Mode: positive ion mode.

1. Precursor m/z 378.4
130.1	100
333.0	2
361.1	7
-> Ion formula probably C21H48NO4+. This spectrum alone may not be enough to confirm it. Retention time: 11.5 min. Collision energy 35.

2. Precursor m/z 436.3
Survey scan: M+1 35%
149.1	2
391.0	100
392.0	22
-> Ion formula probably C26H46NO4+. This spectrum alone may not be enough to confirm it. Retention time: 10.5 min. Collision energy 35.

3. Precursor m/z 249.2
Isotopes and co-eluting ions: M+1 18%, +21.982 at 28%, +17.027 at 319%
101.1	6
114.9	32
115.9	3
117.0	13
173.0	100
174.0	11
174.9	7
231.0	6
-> Ion formula probably C13H29O4+. This spectrum alone may not be enough to confirm it. Retention time: 10.7 min. Collision energy 35.

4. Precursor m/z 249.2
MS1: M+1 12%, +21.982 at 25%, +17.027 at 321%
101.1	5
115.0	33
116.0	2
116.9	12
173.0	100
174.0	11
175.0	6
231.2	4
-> Ion formula probably C13H29O4+. This spectrum alone may not be enough to confirm it. Retention time: 10.3 min. Collision energy 35.

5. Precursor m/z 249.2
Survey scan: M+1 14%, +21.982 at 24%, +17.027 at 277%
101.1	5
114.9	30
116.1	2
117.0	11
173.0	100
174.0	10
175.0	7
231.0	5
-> Ion formula probably C13H29O4+. This spectrum alone may not be enough to confirm it. Retention time: 12.1 min. Collision energy 35.

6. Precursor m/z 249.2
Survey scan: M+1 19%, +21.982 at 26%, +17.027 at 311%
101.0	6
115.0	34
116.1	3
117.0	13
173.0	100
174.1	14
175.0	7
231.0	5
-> Ion formula probably C13H29O4+. This spectrum alone may not be enough to confirm it. Retention time: 9.6 min. Collision energy 35.

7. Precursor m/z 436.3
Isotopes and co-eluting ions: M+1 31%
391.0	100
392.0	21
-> Ion formula probably C26H46NO4+. This spectrum alone may not be enough to confirm it. Retention time: 11.6 min. Collision energy 35.

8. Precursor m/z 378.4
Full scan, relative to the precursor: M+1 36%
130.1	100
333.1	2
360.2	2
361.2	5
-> Ion formula probably C21H48NO4+. This spectrum alone may not be enough to confirm it. Retention time: 10.6 min. Collision energy 35.

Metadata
Acquired on: LTQ-FT (Thermo Fisher Scientific)
Sample metadata: blank injection
Project: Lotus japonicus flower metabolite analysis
